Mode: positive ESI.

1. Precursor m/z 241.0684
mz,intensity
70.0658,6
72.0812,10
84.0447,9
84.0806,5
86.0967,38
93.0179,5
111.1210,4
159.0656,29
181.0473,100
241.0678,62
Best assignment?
Losses from the precursor: C2H4O2 to 181.0473. Fragments with one fitting formula: 84.0447 C4H6NO+, 70.0658 C4H8N+. Elutes at 2.7 min.

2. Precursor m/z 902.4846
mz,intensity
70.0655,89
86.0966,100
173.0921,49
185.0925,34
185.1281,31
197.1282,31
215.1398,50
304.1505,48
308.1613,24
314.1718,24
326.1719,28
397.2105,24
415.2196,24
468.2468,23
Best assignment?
Tentative composition C39H68N9O15+. Elutes at 2.8 min.
Fragment ions: 70.0655 C4H8N+; 86.0966 C5H12N+; 173.0921 C7H13N2O3+; 185.0925 C8H13N2O3+; 185.1281 C9H17N2O2+; 197.1282 C10H17N2O2+; 215.1398 C10H19N2O3+; 304.1505 C12H22N3O6+

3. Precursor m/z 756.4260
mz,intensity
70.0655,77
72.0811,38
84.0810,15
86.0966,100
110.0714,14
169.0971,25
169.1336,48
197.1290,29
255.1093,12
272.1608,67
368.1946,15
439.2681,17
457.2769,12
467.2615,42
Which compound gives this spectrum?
Fragments with one fitting formula: 110.0714 C5H8N3+, 86.0966 C5H12N+, 84.0810 C5H10N+, 72.0811 C4H10N+, 70.0655 C4H8N+. Commonly read as 86.0966 (leucine or isoleucine immonium), 84.0810 (lysine or pipecolate immonium), 70.0655 (proline immonium), though other structures fit. Elutes at 2.8 min.

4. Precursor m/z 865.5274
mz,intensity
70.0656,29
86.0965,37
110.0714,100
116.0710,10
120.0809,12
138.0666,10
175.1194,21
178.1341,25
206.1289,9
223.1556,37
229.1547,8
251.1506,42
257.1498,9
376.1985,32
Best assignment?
Fragments with one fitting formula: 120.0809 C8H10N+, 116.0710 C5H10NO2+, 110.0714 C5H8N3+, 86.0965 C5H12N+, 70.0656 C4H8N+. Commonly read as 110.0714 (histidine immonium), 86.0965 (leucine or isoleucine immonium), 70.0656 (proline immonium), though other structures fit. Elutes at 2.9 min.

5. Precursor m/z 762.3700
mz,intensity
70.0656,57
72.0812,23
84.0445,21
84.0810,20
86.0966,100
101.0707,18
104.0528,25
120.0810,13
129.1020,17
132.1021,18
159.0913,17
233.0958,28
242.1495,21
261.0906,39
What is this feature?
Tentative composition C32H56N7O12S+. Elutes at 3.0 min.
Fragment ions: 70.0656 C4H8N+; 72.0812 C4H10N+; 84.0445 C4H6NO+; 84.0810 C5H10N+; 86.0966 C5H12N+; 101.0707 C4H9N2O+; 104.0528 C4H10NS+; 120.0810 C8H10N+; 129.1020 C6H13N2O+; 132.1021 C6H14NO2+; 159.0913 C10H11N2+; 242.1495 C11H20N3O3+

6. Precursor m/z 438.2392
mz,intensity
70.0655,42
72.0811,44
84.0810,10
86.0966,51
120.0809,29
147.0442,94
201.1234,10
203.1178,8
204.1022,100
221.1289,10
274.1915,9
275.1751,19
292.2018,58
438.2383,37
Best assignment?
[M+H]+ of C25H31N3O4; best candidate, uncertain: Dicoumaroyl Spermidine, O=C(C=Cc1ccc(O)cc1)NCCCCNCCCNC(=O)C=Cc1ccc(O)cc1. Elutes at 3.0 min.
Structure candidates for C25H31N3O4 [M+H]+, most likely first: Dicoumaroyl Spermidine, O=C(C=Cc1ccc(O)cc1)NCCCCNCCCNC(=O)C=Cc1ccc(O)cc1, p=0.50; O=C1CC(c2ccc(O)cc2)NCCCN(C(=O)C=Cc2ccc(O)cc2)CCCCN1, p=0.09; O=C1CC(c2ccc(O)cc2)NCCCCN(C(=O)C=Cc2ccc(O)cc2)CCCN1 (in silico), p=0.03; something else, p=0.38
Fragment ions: 70.0655 C4H8N+; 72.0811 C4H10N+; 84.0810 C5H10N+; 86.0966 C5H12N+; 120.0809 C8H10N+; 147.0442 C9H7O2+; 201.1234 C9H17N2O3+; 203.1178 C12H15N2O+; 204.1022 C12H14NO2+; 221.1289 C12H17N2O2+; 274.1915 C16H24N3O+; 275.1751 C16H23N2O2+; 292.2018 C16H26N3O2+; 438.2383 C25H32N3O4+ (precursor)

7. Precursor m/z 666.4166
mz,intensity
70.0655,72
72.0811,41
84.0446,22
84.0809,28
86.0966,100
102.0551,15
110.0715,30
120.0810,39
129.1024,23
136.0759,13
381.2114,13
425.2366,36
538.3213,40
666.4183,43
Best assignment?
Ion C30H57N7NaO8+, likely [M+Na]+ of C30H57N7O8; structure open. Likely class: Carboxylic acids and derivatives. This ion alone may not settle the call. Elutes at 2.9 min.
Fragment ions: 70.0655 C4H8N+; 72.0811 C4H10N+; 84.0446 C4H6NO+; 84.0809 C5H10N+; 86.0966 C5H12N+; 102.0551 C4H8NO2+; 110.0715 C5H8N3+; 120.0810 C8H10N+; 129.1024 C6H13N2O+; 136.0759 C8H10NO+; 538.3213 C24H45N5NaO7+; 666.4183 C30H57N7NaO8+ (precursor)

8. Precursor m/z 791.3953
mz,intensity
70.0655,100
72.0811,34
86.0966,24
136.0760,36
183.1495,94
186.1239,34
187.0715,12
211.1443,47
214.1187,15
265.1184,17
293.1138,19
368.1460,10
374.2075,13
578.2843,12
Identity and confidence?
Ion C36H55N8O12+, likely [M+H]+ of C36H54N8O12; structure open. Elutes at 2.7 min.
Fragment ions: 70.0655 C4H8N+; 72.0811 C4H10N+; 86.0966 C5H12N+; 136.0760 C8H10NO+; 183.1495 C10H19N2O+; 186.1239 C8H16N3O2+; 187.0715 C7H11N2O4+; 211.1443 C11H19N2O2+; 214.1187 C9H16N3O3+; 265.1184 C13H17N2O4+

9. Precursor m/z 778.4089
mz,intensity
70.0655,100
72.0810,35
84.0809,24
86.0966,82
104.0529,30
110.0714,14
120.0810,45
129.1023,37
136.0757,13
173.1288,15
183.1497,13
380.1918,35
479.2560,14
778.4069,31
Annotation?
Tentative composition C35H56N9O11+. This ion alone may not settle the call. Elutes at 2.8 min.
Fragment ions: 70.0655 C4H8N+; 72.0810 C4H10N+; 84.0809 C5H10N+; 86.0966 C5H12N+; 110.0714 C5H8N3+; 120.0810 C8H10N+; 129.1023 C6H13N2O+; 136.0757 C8H10NO+; 173.1288 C8H17N2O2+; 183.1497 C10H19N2O+; 778.4069 C35H56N9O11+ (precursor)

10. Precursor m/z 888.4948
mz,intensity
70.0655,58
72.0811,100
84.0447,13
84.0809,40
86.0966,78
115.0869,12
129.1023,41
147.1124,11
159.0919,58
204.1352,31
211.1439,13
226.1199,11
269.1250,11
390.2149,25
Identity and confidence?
Fragments with one fitting formula: 159.0919 C10H11N2+, 147.1124 C6H15N2O2+, 129.1023 C6H13N2O+, 115.0869 C5H11N2O+, 86.0966 C5H12N+, 84.0809 C5H10N+, 84.0447 C4H6NO+, 72.0811 C4H10N+, 70.0655 C4H8N+. Commonly read as 159.0919 (tryptophan immonium), 86.0966 (leucine or isoleucine immonium), 84.0809 (lysine or pipecolate immonium), though other structures fit. Elutes at 2.9 min.

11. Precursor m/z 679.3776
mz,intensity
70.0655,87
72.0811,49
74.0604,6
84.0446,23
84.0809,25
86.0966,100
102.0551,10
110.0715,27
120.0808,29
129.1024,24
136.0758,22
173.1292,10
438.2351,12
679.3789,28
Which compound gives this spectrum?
Fragments with one fitting formula: 136.0758 C8H10NO+, 129.1024 C6H13N2O+, 120.0808 C8H10N+, 110.0715 C5H8N3+, 102.0551 C4H8NO2+, 86.0966 C5H12N+, 84.0809 C5H10N+, 84.0446 C4H6NO+, 74.0604 C3H8NO+, 72.0811 C4H10N+, 70.0655 C4H8N+. Commonly read as 136.0758 (tyrosine immonium), 120.0808 (phenylalanine immonium), 110.0715 (histidine immonium), though other structures fit. Elutes at 3.0 min.

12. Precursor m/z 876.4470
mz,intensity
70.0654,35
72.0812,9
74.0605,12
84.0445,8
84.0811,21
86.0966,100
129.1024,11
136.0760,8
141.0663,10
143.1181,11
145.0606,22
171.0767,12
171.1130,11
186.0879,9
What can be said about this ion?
Fragments with one fitting formula: 171.1130 C8H15N2O2+, 171.0767 C7H11N2O3+, 145.0606 C5H9N2O3+, 143.1181 C7H15N2O+, 141.0663 C6H9N2O2+, 136.0760 C8H10NO+, 129.1024 C6H13N2O+, 86.0966 C5H12N+, 84.0811 C5H10N+, 84.0445 C4H6NO+, 74.0605 C3H8NO+, 72.0812 C4H10N+, 70.0654 C4H8N+. Commonly read as 86.0966 (leucine or isoleucine immonium), 84.0811 (lysine or pipecolate immonium), 70.0654 (proline immonium), though other structures fit. Elutes at 2.9 min.

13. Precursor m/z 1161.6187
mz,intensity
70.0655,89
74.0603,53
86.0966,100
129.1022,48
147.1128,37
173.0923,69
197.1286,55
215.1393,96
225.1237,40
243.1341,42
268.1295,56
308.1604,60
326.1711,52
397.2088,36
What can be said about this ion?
Tentative composition C50H89N12O17S+. Elutes at 2.8 min.
Fragment ions: 70.0655 C4H8N+; 74.0603 C3H8NO+; 86.0966 C5H12N+; 129.1022 C6H13N2O+; 147.1128 C6H15N2O2+; 173.0923 C7H13N2O3+; 215.1393 C10H19N2O3+

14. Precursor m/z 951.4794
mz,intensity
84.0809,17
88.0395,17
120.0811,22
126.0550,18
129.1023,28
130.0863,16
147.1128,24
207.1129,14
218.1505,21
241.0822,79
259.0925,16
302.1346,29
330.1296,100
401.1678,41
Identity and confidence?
Fragments with one fitting formula: 147.1128 C6H15N2O2+, 130.0863 C6H12NO2+, 129.1023 C6H13N2O+, 126.0550 C6H8NO2+, 120.0811 C8H10N+, 88.0395 C3H6NO2+, 84.0809 C5H10N+. Commonly read as 120.0811 (phenylalanine immonium), 84.0809 (lysine or pipecolate immonium), though other structures fit. Elutes at 2.8 min.

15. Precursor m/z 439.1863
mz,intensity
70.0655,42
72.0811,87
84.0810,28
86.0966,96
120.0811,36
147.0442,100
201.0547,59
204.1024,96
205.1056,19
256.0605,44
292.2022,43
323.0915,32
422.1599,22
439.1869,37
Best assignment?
Ion C24H27N2O6+, likely [M+H]+ of C24H26N2O6; structure open. This scan alone may not settle the call. Elutes at 2.9 min.
Fragment ions: 70.0655 C4H8N+; 72.0811 C4H10N+; 84.0810 C5H10N+; 86.0966 C5H12N+; 120.0811 C8H10N+; 147.0442 C9H7O2+; 201.0547 C12H9O3+; 204.1024 C12H14NO2+; 256.0605 C14H10NO4+; 323.0915 C19H15O5+; 422.1599 C24H24NO6+ (loss of NH3); 439.1869 C24H27N2O6+ (precursor)

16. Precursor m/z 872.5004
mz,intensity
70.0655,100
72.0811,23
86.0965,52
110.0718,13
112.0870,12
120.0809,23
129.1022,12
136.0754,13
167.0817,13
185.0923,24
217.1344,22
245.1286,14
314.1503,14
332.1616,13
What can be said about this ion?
Fragments with one fitting formula: 167.0817 C8H11N2O2+, 120.0809 C8H10N+, 112.0870 C5H10N3+, 86.0965 C5H12N+, 72.0811 C4H10N+, 70.0655 C4H8N+. Commonly read as 120.0809 (phenylalanine immonium), 86.0965 (leucine or isoleucine immonium), 70.0655 (proline immonium), though other structures fit. Elutes at 3.0 min.

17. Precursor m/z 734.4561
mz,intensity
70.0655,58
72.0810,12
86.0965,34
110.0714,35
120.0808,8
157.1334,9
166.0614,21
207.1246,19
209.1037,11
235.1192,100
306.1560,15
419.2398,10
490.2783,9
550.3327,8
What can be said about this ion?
Ion C35H60N9O8+, likely [M+H]+ of C35H59N9O8; structure open. This scan alone may not settle the call. Elutes at 3.1 min.
Fragment ions: 70.0655 C4H8N+; 72.0810 C4H10N+; 86.0965 C5H12N+; 110.0714 C5H8N3+; 120.0808 C8H10N+; 157.1334 C8H17N2O+; 166.0614 C7H8N3O2+; 207.1246 C10H15N4O+; 209.1037 C9H13N4O2+; 235.1192 C11H15N4O2+; 550.3327 C21H44N9O8+

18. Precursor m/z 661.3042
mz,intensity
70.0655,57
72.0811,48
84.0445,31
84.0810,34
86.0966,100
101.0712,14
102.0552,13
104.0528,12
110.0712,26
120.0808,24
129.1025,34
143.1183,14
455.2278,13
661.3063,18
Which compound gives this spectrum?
Ion C30H46N4NaO11+, likely [M+Na]+ of C30H46N4O11; structure open. This scan alone may not settle the call. Elutes at 3.0 min.
Structure candidates for C30H46N4O11 [M+Na]+, most likely first: CC(C)CC(NC(=O)C(NCC(=O)C(O)C(O)C(O)CO)C(C)O)C(=O)NC(Cc1ccccc1)C(=O)N1CCCC1C(=O)O (in silico), p=0.06; CC(C)CC(NC(=O)C1CCCN1C(=O)C(NCC(=O)C(O)C(O)C(O)CO)C(C)O)C(=O)NC(Cc1ccccc1)C(=O)O (in silico), p=0.05; something else, p=0.89
Fragment ions: 70.0655 C4H8N+; 72.0811 C4H10N+; 84.0445 C4H6NO+; 84.0810 C5H10N+; 86.0966 C5H12N+; 101.0712 C4H9N2O+; 102.0552 C4H8NO2+; 110.0712 C5H8N3+; 120.0808 C8H10N+; 129.1025 C6H13N2O+; 143.1183 C7H15N2O+; 661.3063 C30H46N4NaO11+ (precursor)

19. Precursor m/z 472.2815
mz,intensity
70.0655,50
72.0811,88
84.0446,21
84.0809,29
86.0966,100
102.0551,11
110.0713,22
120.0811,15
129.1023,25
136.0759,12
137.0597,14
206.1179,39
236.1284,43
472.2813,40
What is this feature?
Ion C26H38N3O5+, likely [M+H]+ of C26H37N3O5; structure open. This scan alone may not settle the call. Elutes at 2.8 min.
Structure candidates for C26H37N3O5 [M+H]+, most likely first: COc1cc(CCC(=O)NCCCN(CCCCN)C(=O)CCc2ccc(O)cc2)ccc1O (in silico), p=0.10; COc1cc(CCC(=O)N(CCCCN)CCCNC(=O)CCc2ccc(O)cc2)ccc1O (in silico), p=0.04; something else, p=0.86
Fragment ions: 70.0655 C4H8N+; 72.0811 C4H10N+; 84.0446 C4H6NO+; 84.0809 C5H10N+; 86.0966 C5H12N+; 102.0551 C4H8NO2+; 110.0713 C5H8N3+; 120.0811 C8H10N+; 129.1023 C6H13N2O+; 136.0759 C8H10NO+; 137.0597 C8H9O2+; 206.1179 C12H16NO2+; 236.1284 C13H18NO3+; 472.2813 C26H38N3O5+ (precursor)

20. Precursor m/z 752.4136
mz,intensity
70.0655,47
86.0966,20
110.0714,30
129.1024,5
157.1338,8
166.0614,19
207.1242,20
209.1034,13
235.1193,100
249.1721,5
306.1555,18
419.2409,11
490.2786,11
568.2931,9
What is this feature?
Fragments with one fitting formula: 157.1338 C8H17N2O+, 129.1024 C6H13N2O+, 110.0714 C5H8N3+, 86.0966 C5H12N+, 70.0655 C4H8N+. Commonly read as 110.0714 (histidine immonium), 86.0966 (leucine or isoleucine immonium), 70.0655 (proline immonium), though other structures fit. Elutes at 2.9 min.

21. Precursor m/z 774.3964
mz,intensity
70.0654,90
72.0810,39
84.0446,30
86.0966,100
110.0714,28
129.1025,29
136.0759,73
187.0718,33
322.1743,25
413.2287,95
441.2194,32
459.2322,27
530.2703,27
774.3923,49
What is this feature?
Fragments with one fitting formula: 136.0759 C8H10NO+, 129.1025 C6H13N2O+, 110.0714 C5H8N3+, 86.0966 C5H12N+, 84.0446 C4H6NO+, 72.0810 C4H10N+, 70.0654 C4H8N+. Commonly read as 136.0759 (tyrosine immonium), 110.0714 (histidine immonium), 86.0966 (leucine or isoleucine immonium), though other structures fit. Elutes at 2.8 min.

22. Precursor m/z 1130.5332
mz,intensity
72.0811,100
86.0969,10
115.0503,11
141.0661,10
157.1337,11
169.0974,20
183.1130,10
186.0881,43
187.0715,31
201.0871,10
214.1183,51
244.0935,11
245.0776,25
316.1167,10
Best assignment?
Fragments with one fitting formula: 169.0974 C8H13N2O2+, 157.1337 C8H17N2O+, 141.0661 C6H9N2O2+, 115.0503 C4H7N2O2+, 86.0969 C5H12N+, 72.0811 C4H10N+. Elutes at 2.7 min.

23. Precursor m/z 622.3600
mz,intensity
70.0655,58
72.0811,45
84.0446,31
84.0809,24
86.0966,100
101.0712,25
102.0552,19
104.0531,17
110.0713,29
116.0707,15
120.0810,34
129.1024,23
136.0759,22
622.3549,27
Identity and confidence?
Fragments with one fitting formula: 136.0759 C8H10NO+, 129.1024 C6H13N2O+, 120.0810 C8H10N+, 116.0707 C5H10NO2+, 110.0713 C5H8N3+, 102.0552 C4H8NO2+, 101.0712 C4H9N2O+, 86.0966 C5H12N+, 84.0809 C5H10N+, 84.0446 C4H6NO+, 72.0811 C4H10N+, 70.0655 C4H8N+. Commonly read as 136.0759 (tyrosine immonium), 120.0810 (phenylalanine immonium), 110.0713 (histidine immonium), though other structures fit. Elutes at 2.7 min.

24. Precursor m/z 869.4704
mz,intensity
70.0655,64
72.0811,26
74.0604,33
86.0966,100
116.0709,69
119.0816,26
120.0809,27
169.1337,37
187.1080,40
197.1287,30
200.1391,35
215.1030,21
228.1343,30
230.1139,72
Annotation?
Fragments with one fitting formula: 169.1337 C9H17N2O+, 120.0809 C8H10N+, 119.0816 C4H11N2O2+, 116.0709 C5H10NO2+, 86.0966 C5H12N+, 74.0604 C3H8NO+, 72.0811 C4H10N+, 70.0655 C4H8N+. Commonly read as 120.0809 (phenylalanine immonium), 86.0966 (leucine or isoleucine immonium), 70.0655 (proline immonium), though other structures fit. Elutes at 3.1 min.

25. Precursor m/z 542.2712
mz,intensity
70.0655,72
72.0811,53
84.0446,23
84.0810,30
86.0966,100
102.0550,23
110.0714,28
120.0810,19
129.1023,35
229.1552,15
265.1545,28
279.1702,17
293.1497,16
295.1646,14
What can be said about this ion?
Ion C25H40N3O10+, likely [M+H]+ of C25H39N3O10; structure open. Elutes at 2.7 min.
Structure candidates for C25H39N3O10 [M+H]+, most likely first: CCC(C)C(NC(=O)C(NCC(=O)C(O)C(O)C(O)CO)C(C)O)C(=O)NC(Cc1ccccc1)C(=O)O (in silico), p=0.17; something else, p=0.83
Fragment ions: 70.0655 C4H8N+; 72.0811 C4H10N+; 84.0446 C4H6NO+; 84.0810 C5H10N+; 86.0966 C5H12N+; 102.0550 C4H8NO2+; 110.0714 C5H8N3+; 120.0810 C8H10N+; 129.1023 C6H13N2O+; 229.1552 C11H21N2O3+; 265.1545 C14H21N2O3+; 279.1702 C15H23N2O3+; 293.1497 C15H21N2O4+; 295.1646 C15H23N2O4+

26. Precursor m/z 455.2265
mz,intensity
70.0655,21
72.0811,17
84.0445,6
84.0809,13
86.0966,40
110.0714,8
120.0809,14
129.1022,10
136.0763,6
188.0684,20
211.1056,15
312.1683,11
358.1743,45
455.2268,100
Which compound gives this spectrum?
Ion C22H32N4NaO5+, likely [M+Na]+ of C22H32N4O5; structure open. Elutes at 2.8 min.
Fragment ions: 70.0655 C4H8N+; 72.0811 C4H10N+; 84.0445 C4H6NO+; 84.0809 C5H10N+; 86.0966 C5H12N+; 110.0714 C5H8N3+; 120.0809 C8H10N+; 129.1022 C6H13N2O+; 136.0763 C8H10NO+; 188.0684 C9H11NNaO2+; 211.1056 C8H16N2NaO3+; 312.1683 C16H23N3NaO2+; 358.1743 C17H25N3NaO4+ (loss of C5H7NO); 455.2268 C22H32N4NaO5+ (precursor)

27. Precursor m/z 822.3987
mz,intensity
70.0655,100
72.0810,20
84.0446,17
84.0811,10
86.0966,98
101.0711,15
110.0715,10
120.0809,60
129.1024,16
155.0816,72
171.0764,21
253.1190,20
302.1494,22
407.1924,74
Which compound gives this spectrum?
Fragments with one fitting formula: 171.0764 C7H11N2O3+, 155.0816 C7H11N2O2+, 129.1024 C6H13N2O+, 120.0809 C8H10N+, 110.0715 C5H8N3+, 101.0711 C4H9N2O+, 86.0966 C5H12N+, 84.0811 C5H10N+, 84.0446 C4H6NO+, 72.0810 C4H10N+, 70.0655 C4H8N+. Commonly read as 120.0809 (phenylalanine immonium), 86.0966 (leucine or isoleucine immonium), 84.0446 (glutamate or glutamine fragment), though other structures fit. Elutes at 2.8 min.

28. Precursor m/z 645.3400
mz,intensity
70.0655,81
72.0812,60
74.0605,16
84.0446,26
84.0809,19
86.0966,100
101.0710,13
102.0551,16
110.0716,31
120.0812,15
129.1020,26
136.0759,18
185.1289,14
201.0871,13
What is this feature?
Fragments with one fitting formula: 136.0759 C8H10NO+, 120.0812 C8H10N+, 110.0716 C5H8N3+, 102.0551 C4H8NO2+, 101.0710 C4H9N2O+, 86.0966 C5H12N+, 84.0809 C5H10N+, 84.0446 C4H6NO+, 74.0605 C3H8NO+, 72.0812 C4H10N+, 70.0655 C4H8N+. Commonly read as 136.0759 (tyrosine immonium), 110.0716 (histidine immonium), 86.0966 (leucine or isoleucine immonium), though other structures fit. Elutes at 2.7 min.

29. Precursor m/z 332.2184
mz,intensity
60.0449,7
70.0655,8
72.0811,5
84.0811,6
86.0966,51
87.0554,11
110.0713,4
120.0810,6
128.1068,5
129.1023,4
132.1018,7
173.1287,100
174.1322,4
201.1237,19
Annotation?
[M+H]+ of C15H29N3O5; a weak lead is Ser-Ile-Leu, CCC(C)C(NC(=O)C(N)CO)C(=O)NC(CC(C)C)C(=O)O or something close to it. Elutes at 2.7 min.
Structure candidates for C15H29N3O5 [M+H]+, most likely first: Ser-Ile-Ile, CCC(C)C(NC(=O)C(NC(=O)C(N)CO)C(C)CC)C(=O)O, p=0.16; Ser-Ile-Leu, CCC(C)C(NC(=O)C(N)CO)C(=O)NC(CC(C)C)C(=O)O, p=0.10; Ser-Leu-Leu, CC(C)CC(NC(=O)C(CC(C)C)NC(=O)C(N)CO)C(=O)O, p=0.04; Ser-Leu-Ile, CCC(C)C(NC(=O)C(CC(C)C)NC(=O)C(N)CO)C(=O)O, p=0.04; something else, p=0.66
Fragment ions: 60.0449 C2H6NO+; 70.0655 C4H8N+; 72.0811 C4H10N+; 84.0811 C5H10N+; 86.0966 C5H12N+; 87.0554 C3H7N2O+; 120.0810 C8H10N+; 128.1068 C7H14NO+; 132.1018 C6H14NO2+; 173.1287 C8H17N2O2+; 201.1237 C9H17N2O3+

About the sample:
Organism or sample type: Mus musculus
Acquired on: Q Exactive
Preparation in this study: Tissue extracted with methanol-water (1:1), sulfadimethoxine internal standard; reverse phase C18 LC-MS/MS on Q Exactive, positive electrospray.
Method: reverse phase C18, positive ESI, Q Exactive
Material: colon
Extract: methanol-water (1:1)
Project: ABX 3D Mouse Plates 1-16
